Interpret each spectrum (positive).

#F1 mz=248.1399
248.140/100 "precursor" | 230.129/78 "C13H16N3O+ (H2O lost)" | 148.112/10 "C10H14N+" | 212.119/10 "C13H14N3+ (2 H2O lost)" | 231.134/6 | 84.960/6 | 189.790/5 | 203.758/5
ID: Likely formula C13H17N3O2 ([M+H]+, ion C13H18N3O2+). RT = 166 s.
Chance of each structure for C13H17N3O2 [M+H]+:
OC12ONC(c3ccccn3)C1N1CCC2CC1 0.06
5-[(3-cyano-4,6-dimethyl-2-pyridinyl)amino]pentanoic acid, Cc1cc(C)c(C#N)c(NCCCCC(=O)O)n1 0.04
not listed 0.90

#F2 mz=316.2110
130.086/100 "C6H12NO2+" | 316.211/48 "precursor" | 112.076/34 "C6H10NO+" | 84.081/34 "C5H10N+" | 101.060/7 "C5H9O2+" | 100.076/5 "C5H10NO+" | 86.097/5 "C5H12N+" | 116.072/4 "C5H10NO2+" | 154.050/4 "C7H8NO3+"
ID: Likely formula C16H29NO5 ([M+H]+, ion C16H30NO5+). RT = 169 s

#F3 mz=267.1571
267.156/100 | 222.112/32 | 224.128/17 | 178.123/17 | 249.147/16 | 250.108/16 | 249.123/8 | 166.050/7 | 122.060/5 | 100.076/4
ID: Ion formula probably C13H24NaO4+. RT = 172 s

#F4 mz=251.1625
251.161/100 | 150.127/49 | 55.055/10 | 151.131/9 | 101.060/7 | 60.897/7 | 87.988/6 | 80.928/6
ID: By mass alone: 101.060 C5H9O2+, 55.055 C4H7+. RT = 174 s

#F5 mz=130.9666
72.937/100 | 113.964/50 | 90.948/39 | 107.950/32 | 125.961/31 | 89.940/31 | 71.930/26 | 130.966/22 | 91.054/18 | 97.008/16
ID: Likely inorganic or metal-containing ion. RT = 175 s

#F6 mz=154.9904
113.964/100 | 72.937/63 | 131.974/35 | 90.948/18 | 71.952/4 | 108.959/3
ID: Likely inorganic or metal-containing ion. RT = 183 s

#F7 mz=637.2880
311.138/100 "C18H19N2O3+" | 166.086/85 "C9H12NO2+" | 452.218/85 "C25H30N3O5+" | 164.071/71 "C9H10NO2+" | 140.071/46 "C7H10NO2+" | 313.154/43 "C18H21N2O3+" | 337.119/29 "C19H17N2O4+" | 307.165/28 "C16H23N2O4+" | 339.135/26 "C19H19N2O4+" | 312.146/24 "C18H20N2O3+•"
ID: Ion formula probably C33H41N4O9+. RT = 187 s

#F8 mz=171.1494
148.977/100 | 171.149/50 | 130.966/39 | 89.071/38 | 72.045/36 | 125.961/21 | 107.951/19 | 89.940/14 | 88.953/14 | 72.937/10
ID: Ion formula probably C9H19N2O+. Some main peaks are unassigned, so the spectrum may be mixed. RT = 190 s

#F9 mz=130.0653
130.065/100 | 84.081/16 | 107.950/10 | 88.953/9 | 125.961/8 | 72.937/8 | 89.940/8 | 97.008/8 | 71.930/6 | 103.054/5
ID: Ion formula probably C9H8N+. Another ion of the same compound would help confirm this. RT = 190 s

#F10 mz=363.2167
363.217/100 "precursor" | 288.207/14 | 147.117/10 "C11H15+" | 119.086/7 "C9H11+" | 345.205/7 "C21H29O4+ (H2O lost)" | 317.214/7 | 111.860/6 | 173.096/6 "C12H13O+" | 121.102/6 "C9H13+"
ID: Composition C21H31O5+; not identified further. RT = 192 s.
Chance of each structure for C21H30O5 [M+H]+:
C=C(C)C1CC2(O)C(CC3C(=O)C(C(=O)CC(C)C)=C(O)C32O)C1(C)C 0.16
CCC(C)C(=O)C1=C(O)C(O)(C(=O)CC=C(C)C)C(CC=C(C)C)C1=O 0.15
CCC(C)C(=O)C1=C(O)C(O)(C(=O)C=CC(C)C)C(CC=C(C)C)C1=O 0.12
C=C1CCC2C(C)(C(=O)O)CCCC2(C)C1CCC1=CC(OC)OC1=O 0.10
not listed 0.47

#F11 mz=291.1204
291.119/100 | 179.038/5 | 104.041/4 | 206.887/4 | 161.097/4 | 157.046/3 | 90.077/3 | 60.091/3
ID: Ion formula probably C14H20NaO5+. A better scan would help confirm this. RT = 193 s

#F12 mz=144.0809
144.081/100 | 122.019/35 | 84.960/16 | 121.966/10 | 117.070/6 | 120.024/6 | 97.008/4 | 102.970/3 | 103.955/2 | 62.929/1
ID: Composition C10H10N+; not identified further. Possibly formed in the source. RT = 195 s

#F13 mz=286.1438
121.065/100 "C8H9O+ (piece *CCc1ccc(O)cc1)" | 138.091/29 "C8H12NO+ (piece *NCCc1ccc(O)cc1)" | 107.049/22 "C7H7O+ hydroxybenzyl" | 286.143/7 "precursor" | 226.095/5 | 267.102/5 | 186.092/5 "C12H12NO+" | 158.025/4 | 66.945/4
ID: [M+H]+ of C17H19NO3, probably 3-(4-hydroxyphenyl)-N-[2-(4-hydroxyphenyl)ethyl]propanamide, O=C(CCc1ccc(O)cc1)NCCc1ccc(O)cc1. RT = 197 s.
Chance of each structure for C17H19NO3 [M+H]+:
3-(4-hydroxyphenyl)-N-[2-(4-hydroxyphenyl)ethyl]propanamide, O=C(CCc1ccc(O)cc1)NCCc1ccc(O)cc1 0.72
not listed 0.28

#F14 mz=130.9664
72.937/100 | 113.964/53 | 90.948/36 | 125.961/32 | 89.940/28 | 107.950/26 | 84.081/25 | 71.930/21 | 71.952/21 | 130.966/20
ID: Likely inorganic or metal-containing ion. RT = 197 s

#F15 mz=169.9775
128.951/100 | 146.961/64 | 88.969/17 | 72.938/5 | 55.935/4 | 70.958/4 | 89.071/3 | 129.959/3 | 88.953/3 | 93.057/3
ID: Likely inorganic or metal-containing ion. RT = 199 s

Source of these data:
Source: Rattus
Acquired on: Q Exactive
Preparation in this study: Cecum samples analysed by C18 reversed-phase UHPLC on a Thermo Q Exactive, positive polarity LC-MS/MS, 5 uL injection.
Material: cecum
Method: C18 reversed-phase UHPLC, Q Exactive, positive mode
Study: SEED - Rat Cecum
Tags: SEED, CMI, rat, cecum
MassIVE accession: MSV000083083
